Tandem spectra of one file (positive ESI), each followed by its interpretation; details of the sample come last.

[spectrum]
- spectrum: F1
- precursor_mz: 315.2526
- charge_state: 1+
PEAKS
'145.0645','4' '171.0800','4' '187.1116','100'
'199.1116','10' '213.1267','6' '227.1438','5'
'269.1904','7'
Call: Ion formula probably C18H35O4+. Another ion of the same compound would help confirm this. Some main peaks are unassigned, so the spectrum may be mixed. RT = 5.7 min

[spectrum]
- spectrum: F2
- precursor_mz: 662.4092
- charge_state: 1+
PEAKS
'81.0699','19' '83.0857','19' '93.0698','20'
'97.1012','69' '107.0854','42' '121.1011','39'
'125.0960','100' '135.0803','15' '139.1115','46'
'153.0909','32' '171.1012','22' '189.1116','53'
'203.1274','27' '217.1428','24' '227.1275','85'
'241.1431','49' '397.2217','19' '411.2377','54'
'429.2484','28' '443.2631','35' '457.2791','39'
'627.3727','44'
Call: Ion formula probably C33H60NO12+. RT = 6.2 min.
Peak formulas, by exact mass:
- 627.3727 C33H55O11+ (loss of H2O + NH3)
- 457.2791 C24H41O8+
- 443.2631 C23H39O8+
- 429.2484 C22H37O8+
- 411.2377 C22H35O7+
- 397.2217 C21H33O7+
- 241.1431 C13H21O4+
- 227.1275 C12H19O4+
- 217.1428 C11H21O4+
- 203.1274 C10H19O4+
- 189.1116 C9H17O4+
- 171.1012 C9H15O3+
- 153.0909 C9H13O2+
- 139.1115 C9H15O+
- 107.0854 C8H11+
- 97.1012 C7H13+
- 93.0698 C7H9+
- 83.0857 C6H11+
- 81.0699 C6H9+

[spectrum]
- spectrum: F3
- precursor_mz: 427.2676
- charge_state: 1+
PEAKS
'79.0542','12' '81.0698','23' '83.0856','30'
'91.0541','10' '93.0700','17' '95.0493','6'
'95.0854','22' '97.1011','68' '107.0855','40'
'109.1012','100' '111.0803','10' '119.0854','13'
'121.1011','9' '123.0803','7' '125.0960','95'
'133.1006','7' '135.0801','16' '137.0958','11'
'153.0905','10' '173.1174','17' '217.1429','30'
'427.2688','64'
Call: Low-mass fragments fit 173.1174 C9H17O3+, 137.0958 C9H13O+, 133.1006 C10H13+, 119.0854 C9H11+, 111.0803 C7H11O+, 109.1012 C8H13+, 107.0855 C8H11+, 97.1011 C7H13+, 95.0854 C7H11+, 95.0493 C6H7O+, 93.0700 C7H9+, 91.0541 C7H7+, 83.0856 C6H11+, 81.0698 C6H9+, 79.0542 C6H7+. Ranked ion formulas (unconfirmed): C23H39O7+ (score 0.45, explains 100%). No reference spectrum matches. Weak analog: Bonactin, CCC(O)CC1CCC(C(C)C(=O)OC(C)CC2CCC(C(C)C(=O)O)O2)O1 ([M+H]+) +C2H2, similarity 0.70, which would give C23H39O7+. RT = 5.7 min

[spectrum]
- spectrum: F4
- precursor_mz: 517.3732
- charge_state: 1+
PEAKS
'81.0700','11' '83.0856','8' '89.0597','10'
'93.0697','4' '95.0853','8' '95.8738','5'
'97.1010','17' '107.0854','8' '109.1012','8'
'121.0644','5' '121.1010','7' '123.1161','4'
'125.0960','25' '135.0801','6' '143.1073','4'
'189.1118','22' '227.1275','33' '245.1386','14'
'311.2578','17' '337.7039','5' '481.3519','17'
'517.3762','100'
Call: Ion formula probably C28H53O8+. Estimated probability 0.51. RT = 6.2 min.
Peak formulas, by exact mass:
- 517.3762 C28H53O8+ (precursor)
- 481.3519 C28H49O6+ (loss of 2 H2O)
- 311.2578 C19H35O3+
- 245.1386 C12H21O5+
- 227.1275 C12H19O4+
- 189.1118 C9H17O4+
- 143.1073 C8H15O2+
- 123.1161 C9H15+
- 121.0644 C8H9O+
- 109.1012 C8H13+
- 107.0854 C8H11+
- 97.1010 C7H13+
- 95.0853 C7H11+
- 93.0697 C7H9+
- 83.0856 C6H11+
- 81.0700 C6H9+

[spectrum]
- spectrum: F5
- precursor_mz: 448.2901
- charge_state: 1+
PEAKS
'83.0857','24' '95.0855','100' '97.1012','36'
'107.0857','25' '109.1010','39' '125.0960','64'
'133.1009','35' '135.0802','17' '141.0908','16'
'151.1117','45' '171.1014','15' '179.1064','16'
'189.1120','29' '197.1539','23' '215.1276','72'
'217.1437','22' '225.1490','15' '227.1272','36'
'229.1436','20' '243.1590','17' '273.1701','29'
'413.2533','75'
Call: Ion formula probably C22H42NO8+. Estimated probability 0.62. RT = 5.3 min.
Peak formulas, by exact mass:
- 413.2533 C22H37O7+ (loss of H2O + NH3)
- 273.1701 C14H25O5+ (loss of C8H17NO3)
- 243.1590 C13H23O4+
- 229.1436 C12H21O4+
- 227.1272 C12H19O4+
- 225.1490 C13H21O3+
- 217.1437 C11H21O4+
- 215.1276 C11H19O4+
- 197.1539 C12H21O2+
- 189.1120 C9H17O4+
- 179.1064 C11H15O2+
- 171.1014 C9H15O3+
- 151.1117 C10H15O+
- 141.0908 C8H13O2+
- 133.1009 C10H13+
- 109.1010 C8H13+
- 107.0857 C8H11+
- 97.1012 C7H13+
- 95.0855 C7H11+
- 83.0857 C6H11+

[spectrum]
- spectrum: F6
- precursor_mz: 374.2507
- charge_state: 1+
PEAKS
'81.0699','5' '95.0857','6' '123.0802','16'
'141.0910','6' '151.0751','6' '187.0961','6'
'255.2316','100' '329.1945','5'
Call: Low-mass fragments fit 141.0910 C8H13O2+, 95.0857 C7H11+. Ranked ion formulas (unconfirmed): C17H37NNaO6+ (score 0.20, explains 94%). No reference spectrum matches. RT = 5.6 min

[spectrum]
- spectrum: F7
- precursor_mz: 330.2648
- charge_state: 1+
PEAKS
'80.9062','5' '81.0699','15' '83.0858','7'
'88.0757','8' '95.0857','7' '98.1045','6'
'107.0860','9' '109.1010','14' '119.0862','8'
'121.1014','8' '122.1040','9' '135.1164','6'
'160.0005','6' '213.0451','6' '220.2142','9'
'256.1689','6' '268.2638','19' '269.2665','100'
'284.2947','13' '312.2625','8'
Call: Ion formula probably C18H36NO4+. This scan alone may not settle the call. Some main peaks are unassigned, so the spectrum may be mixed. RT = 5.4 min

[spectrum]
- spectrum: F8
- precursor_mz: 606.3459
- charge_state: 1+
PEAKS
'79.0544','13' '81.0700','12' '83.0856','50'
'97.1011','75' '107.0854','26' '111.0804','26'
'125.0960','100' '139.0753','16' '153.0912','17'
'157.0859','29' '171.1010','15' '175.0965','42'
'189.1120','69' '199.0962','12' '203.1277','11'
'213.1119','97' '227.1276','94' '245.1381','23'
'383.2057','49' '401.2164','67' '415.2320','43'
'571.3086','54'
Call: Ion formula probably C29H52NO12+. RT = 5.5 min.
Peak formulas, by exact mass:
- 415.2320 C21H35O8+ (loss of C8H17NO4)
- 401.2164 C20H33O8+
- 383.2057 C20H31O7+
- 245.1381 C12H21O5+
- 227.1276 C12H19O4+
- 213.1119 C11H17O4+
- 203.1277 C10H19O4+
- 199.0962 C10H15O4+
- 189.1120 C9H17O4+
- 175.0965 C8H15O4+
- 171.1010 C9H15O3+
- 157.0859 C8H13O3+
- 153.0912 C9H13O2+
- 139.0753 C8H11O2+
- 111.0804 C7H11O+
- 107.0854 C8H11+
- 97.1011 C7H13+
- 83.0856 C6H11+
- 81.0700 C6H9+
- 79.0544 C6H7+

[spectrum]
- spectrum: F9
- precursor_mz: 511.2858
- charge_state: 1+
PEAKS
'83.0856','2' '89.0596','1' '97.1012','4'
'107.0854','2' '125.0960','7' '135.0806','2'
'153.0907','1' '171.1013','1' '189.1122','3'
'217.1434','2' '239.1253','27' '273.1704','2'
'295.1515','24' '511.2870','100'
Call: C25H44NaO9+; most likely C25H44O9 as [M+Na]+. No structure assigned. Another ion of the same compound would help confirm this. Estimated probability 0.70. RT = 6.1 min.
Peak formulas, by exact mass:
- 511.2870 C25H44NaO9+ (precursor)
- 295.1515 C14H24NaO5+
- 273.1704 C14H25O5+
- 239.1253 C11H20NaO4+
- 217.1434 C11H21O4+
- 189.1122 C9H17O4+
- 171.1013 C9H15O3+
- 153.0907 C9H13O2+
- 107.0854 C8H11+
- 97.1012 C7H13+
- 89.0596 C4H9O2+
- 83.0856 C6H11+

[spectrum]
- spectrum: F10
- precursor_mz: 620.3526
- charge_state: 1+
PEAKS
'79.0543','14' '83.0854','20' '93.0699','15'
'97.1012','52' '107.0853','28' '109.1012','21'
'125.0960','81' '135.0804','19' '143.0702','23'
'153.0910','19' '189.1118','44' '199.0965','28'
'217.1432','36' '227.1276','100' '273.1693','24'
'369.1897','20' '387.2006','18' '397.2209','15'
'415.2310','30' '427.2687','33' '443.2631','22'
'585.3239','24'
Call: Low-mass fragments fit 153.0910 C9H13O2+, 143.0702 C7H11O3+, 109.1012 C8H13+, 107.0853 C8H11+, 97.1012 C7H13+, 93.0699 C7H9+, 83.0854 C6H11+, 79.0543 C6H7+. Ranked ion formulas (unconfirmed): C32H50N3O9+ (score 0.11, explains 96%). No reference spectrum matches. RT = 5.7 min

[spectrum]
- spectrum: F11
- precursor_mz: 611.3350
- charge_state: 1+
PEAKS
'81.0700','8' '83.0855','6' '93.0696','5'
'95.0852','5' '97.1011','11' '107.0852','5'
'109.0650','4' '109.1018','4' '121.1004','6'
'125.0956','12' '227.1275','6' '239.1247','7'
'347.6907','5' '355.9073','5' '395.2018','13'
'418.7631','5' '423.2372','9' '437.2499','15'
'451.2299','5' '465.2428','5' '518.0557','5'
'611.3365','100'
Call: Low-mass fragments fit 109.0650 C7H9O+, 107.0852 C8H11+, 97.1011 C7H13+, 95.0852 C7H11+, 93.0696 C7H9+, 83.0855 C6H11+, 81.0700 C6H9+. Formula: undetermined. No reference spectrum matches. RT = 5.8 min

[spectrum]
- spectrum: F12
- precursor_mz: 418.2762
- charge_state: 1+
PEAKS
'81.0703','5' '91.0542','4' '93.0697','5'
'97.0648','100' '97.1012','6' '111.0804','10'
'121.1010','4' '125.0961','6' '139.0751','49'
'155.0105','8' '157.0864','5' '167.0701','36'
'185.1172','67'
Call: Low-mass fragments fit 111.0804 C7H11O+, 97.1012 C7H13+, 97.0648 C6H9O+, 93.0697 C7H9+. Formula: undetermined. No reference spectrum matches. RT = 5.9 min

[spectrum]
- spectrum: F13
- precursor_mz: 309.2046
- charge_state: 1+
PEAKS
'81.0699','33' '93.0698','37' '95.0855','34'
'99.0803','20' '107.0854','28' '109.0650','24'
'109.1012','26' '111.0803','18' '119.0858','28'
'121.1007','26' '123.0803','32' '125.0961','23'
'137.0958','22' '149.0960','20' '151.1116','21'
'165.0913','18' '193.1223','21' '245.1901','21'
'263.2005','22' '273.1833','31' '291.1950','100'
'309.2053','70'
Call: Tentatively the lipid FA 18:4;O2 (C18H28O4, [M+H]+). Estimated probability 0.56. RT = 5.2 min.
Peak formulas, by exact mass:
- 309.2053 C18H29O4+ (precursor)
- 291.1950 C18H27O3+ (loss of H2O)
- 263.2005 C17H27O2+ (loss of CH2O2)
- 245.1901 C17H25O+ (loss of CH2O2 + H2O)
- 193.1223 C12H17O2+ (loss of C6H12O2)
- 165.0913 C10H13O2+ (loss of C8H16O2)
- 151.1116 C10H15O+ (loss of C8H14O3)
- 149.0960 C10H13O+ (loss of C8H16O3)
- 137.0958 C9H13O+ (loss of C9H16O3)
- 119.0858 C9H11+ (loss of C9H18O4)
- 111.0803 C7H11O+ (loss of C11H18O3)
- 109.1012 C8H13+
- 109.0650 C7H9O+
- 107.0854 C8H11+
- 99.0803 C6H11O+
- 95.0855 C7H11+
- 93.0698 C7H9+
- 81.0699 C6H9+

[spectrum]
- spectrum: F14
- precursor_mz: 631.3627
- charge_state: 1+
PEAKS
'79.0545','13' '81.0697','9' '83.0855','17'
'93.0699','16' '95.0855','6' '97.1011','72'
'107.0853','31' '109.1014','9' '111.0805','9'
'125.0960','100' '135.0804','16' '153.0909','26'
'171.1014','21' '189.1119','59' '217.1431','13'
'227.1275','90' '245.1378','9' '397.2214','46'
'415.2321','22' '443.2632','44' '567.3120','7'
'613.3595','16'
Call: Low-mass fragments fit 171.1014 C9H15O3+, 111.0805 C7H11O+, 109.1014 C8H13+, 107.0853 C8H11+, 97.1011 C7H13+, 95.0855 C7H11+, 93.0699 C7H9+, 83.0855 C6H11+, 81.0697 C6H9+, 79.0545 C6H7+. Formula: undetermined. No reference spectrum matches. RT = 6.0 min

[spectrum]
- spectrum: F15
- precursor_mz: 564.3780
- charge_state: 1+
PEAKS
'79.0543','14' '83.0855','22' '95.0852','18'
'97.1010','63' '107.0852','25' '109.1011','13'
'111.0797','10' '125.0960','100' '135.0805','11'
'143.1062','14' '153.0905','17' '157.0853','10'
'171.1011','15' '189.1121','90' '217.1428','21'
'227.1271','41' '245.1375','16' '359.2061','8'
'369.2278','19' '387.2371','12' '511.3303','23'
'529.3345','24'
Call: Low-mass fragments fit 171.1011 C9H15O3+, 143.1062 C8H15O2+, 109.1011 C8H13+, 107.0852 C8H11+, 97.1010 C7H13+, 95.0852 C7H11+, 83.0855 C6H11+, 79.0543 C6H7+. Formula: undetermined. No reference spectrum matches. RT = 5.3 min

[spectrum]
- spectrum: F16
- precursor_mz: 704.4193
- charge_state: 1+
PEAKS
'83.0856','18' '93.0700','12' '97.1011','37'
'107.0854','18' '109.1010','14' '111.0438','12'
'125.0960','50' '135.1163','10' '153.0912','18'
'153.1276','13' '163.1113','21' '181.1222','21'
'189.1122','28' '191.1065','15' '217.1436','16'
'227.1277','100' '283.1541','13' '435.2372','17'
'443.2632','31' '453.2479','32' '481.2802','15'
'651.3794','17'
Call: Low-mass fragments fit 163.1113 C11H15O+, 153.1276 C10H17O+, 153.0912 C9H13O2+, 135.1163 C10H15+, 111.0438 C6H7O2+, 109.1010 C8H13+, 107.0854 C8H11+, 97.1011 C7H13+, 93.0700 C7H9+, 83.0856 C6H11+. Formula: undetermined. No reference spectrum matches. RT = 6.0 min

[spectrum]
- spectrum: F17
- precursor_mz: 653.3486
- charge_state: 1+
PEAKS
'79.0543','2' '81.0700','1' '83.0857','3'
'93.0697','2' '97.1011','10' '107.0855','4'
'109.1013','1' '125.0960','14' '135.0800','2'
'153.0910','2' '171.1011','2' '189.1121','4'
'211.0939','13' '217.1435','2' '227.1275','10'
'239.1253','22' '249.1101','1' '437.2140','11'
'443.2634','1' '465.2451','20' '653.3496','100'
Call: Ion formula probably C32H54NaO12+. Estimated probability 0.72. RT = 6.0 min.
Possible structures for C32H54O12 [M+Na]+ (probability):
- CCOC(=O)CCCCCCCC(=O)OCC(COC(=O)CCCCCCCC(=O)O)OC(=O)CCCCCCCC(=O)O (in silico): 11%
- none of these: 89%
Peak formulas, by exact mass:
- 653.3496 C32H54NaO12+ (precursor)
- 465.2451 C23H38NaO8+ (loss of C9H16O4)
- 443.2634 C23H39O8+
- 437.2140 C21H34NaO8+
- 249.1101 C12H18NaO4+
- 239.1253 C11H20NaO4+
- 227.1275 C12H19O4+
- 217.1435 C11H21O4+
- 211.0939 C9H16NaO4+
- 189.1121 C9H17O4+
- 171.1011 C9H15O3+
- 153.0910 C9H13O2+
- 109.1013 C8H13+
- 107.0855 C8H11+
- 97.1011 C7H13+
- 93.0697 C7H9+
- 83.0857 C6H11+
- 81.0700 C6H9+
- 79.0543 C6H7+

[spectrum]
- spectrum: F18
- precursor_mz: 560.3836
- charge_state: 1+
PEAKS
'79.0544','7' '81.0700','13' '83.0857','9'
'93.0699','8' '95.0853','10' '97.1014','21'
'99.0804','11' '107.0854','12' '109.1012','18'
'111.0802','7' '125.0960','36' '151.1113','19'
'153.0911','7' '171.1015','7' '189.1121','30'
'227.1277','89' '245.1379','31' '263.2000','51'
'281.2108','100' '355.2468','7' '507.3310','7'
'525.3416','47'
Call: Low-mass fragments fit 171.1015 C9H15O3+, 153.0911 C9H13O2+, 151.1113 C10H15O+, 111.0802 C7H11O+, 109.1012 C8H13+, 107.0854 C8H11+, 99.0804 C6H11O+, 97.1014 C7H13+, 95.0853 C7H11+, 93.0699 C7H9+, 83.0857 C6H11+, 81.0700 C6H9+, 79.0544 C6H7+. Formula: undetermined. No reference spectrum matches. RT = 5.9 min

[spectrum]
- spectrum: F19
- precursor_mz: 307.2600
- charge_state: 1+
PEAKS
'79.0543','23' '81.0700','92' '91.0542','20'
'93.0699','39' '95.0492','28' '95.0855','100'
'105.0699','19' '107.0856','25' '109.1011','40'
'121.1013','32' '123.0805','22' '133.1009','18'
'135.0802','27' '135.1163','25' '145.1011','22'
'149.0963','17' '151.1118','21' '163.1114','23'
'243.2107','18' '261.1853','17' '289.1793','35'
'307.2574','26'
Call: Low-mass fragments fit 107.0856 C8H11+, 105.0699 C8H9+, 95.0855 C7H11+, 95.0492 C6H7O+, 93.0699 C7H9+, 91.0542 C7H7+, 81.0700 C6H9+, 79.0543 C6H7+. Formula: undetermined. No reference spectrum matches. RT = 5.9 min

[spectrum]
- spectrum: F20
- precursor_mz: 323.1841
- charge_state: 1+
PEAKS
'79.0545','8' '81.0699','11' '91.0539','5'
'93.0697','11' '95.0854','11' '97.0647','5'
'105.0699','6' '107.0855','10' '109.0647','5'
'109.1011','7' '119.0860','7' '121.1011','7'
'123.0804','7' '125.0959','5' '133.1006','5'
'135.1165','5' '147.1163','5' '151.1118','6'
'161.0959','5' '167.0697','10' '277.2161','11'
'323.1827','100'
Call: Low-mass fragments fit 151.1118 C10H15O+, 147.1163 C11H15+, 135.1165 C10H15+, 133.1006 C10H13+, 119.0860 C9H11+, 109.1011 C8H13+, 109.0647 C7H9O+, 107.0855 C8H11+, 105.0699 C8H9+, 97.0647 C6H9O+, 95.0854 C7H11+, 93.0697 C7H9+, 91.0539 C7H7+, 81.0699 C6H9+, 79.0545 C6H7+. Formula: undetermined. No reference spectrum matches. RT = 5.5 min

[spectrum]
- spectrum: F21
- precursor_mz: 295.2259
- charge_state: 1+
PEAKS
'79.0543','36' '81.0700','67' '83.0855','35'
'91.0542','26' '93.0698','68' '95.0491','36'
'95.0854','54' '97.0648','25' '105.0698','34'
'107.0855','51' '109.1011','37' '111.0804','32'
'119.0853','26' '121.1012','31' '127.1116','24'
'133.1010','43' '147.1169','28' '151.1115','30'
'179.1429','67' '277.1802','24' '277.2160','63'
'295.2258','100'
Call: C18H31O3+; most likely C18H30O3 as [M+H]+. No structure assigned. Estimated probability 0.93. RT = 5.3 min.
Peak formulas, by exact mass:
- 295.2258 C18H31O3+ (precursor)
- 277.2160 C18H29O2+ (loss of H2O)
- 179.1429 C12H19O+ (loss of C6H12O2)
- 151.1115 C10H15O+ (loss of C8H16O2)
- 147.1169 C11H15+ (loss of C7H16O3)
- 133.1010 C10H13+ (loss of C8H18O3)
- 127.1116 C8H15O+ (loss of C10H16O2)
- 119.0853 C9H11+ (loss of C9H20O3)
- 111.0804 C7H11O+ (loss of C11H20O2)
- 109.1011 C8H13+ (loss of C10H18O3)
- 107.0855 C8H11+ (loss of C10H20O3)
- 105.0698 C8H9+ (loss of C10H22O3)
- 97.0648 C6H9O+ (loss of C12H22O2)
- 95.0854 C7H11+
- 95.0491 C6H7O+
- 93.0698 C7H9+
- 91.0542 C7H7+
- 83.0855 C6H11+
- 81.0700 C6H9+
- 79.0543 C6H7+

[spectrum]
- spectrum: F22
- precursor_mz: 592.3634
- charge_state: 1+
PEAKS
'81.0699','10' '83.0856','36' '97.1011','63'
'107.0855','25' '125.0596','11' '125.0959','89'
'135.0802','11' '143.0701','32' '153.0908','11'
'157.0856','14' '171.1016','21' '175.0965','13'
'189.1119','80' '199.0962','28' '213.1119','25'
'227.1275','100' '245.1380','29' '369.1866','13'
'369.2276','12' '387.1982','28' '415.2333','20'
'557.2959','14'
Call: Low-mass fragments fit 171.1016 C9H15O3+, 157.0856 C8H13O3+, 143.0701 C7H11O3+, 125.0596 C7H9O2+, 107.0855 C8H11+, 97.1011 C7H13+, 83.0856 C6H11+, 81.0699 C6H9+. Formula: undetermined. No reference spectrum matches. RT = 5.3 min

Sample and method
Species named by the depositors: Homo sapiens
MS platform: Q Exactive
Sample: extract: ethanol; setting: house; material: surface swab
Project: Homechem LCMS data
MassIVE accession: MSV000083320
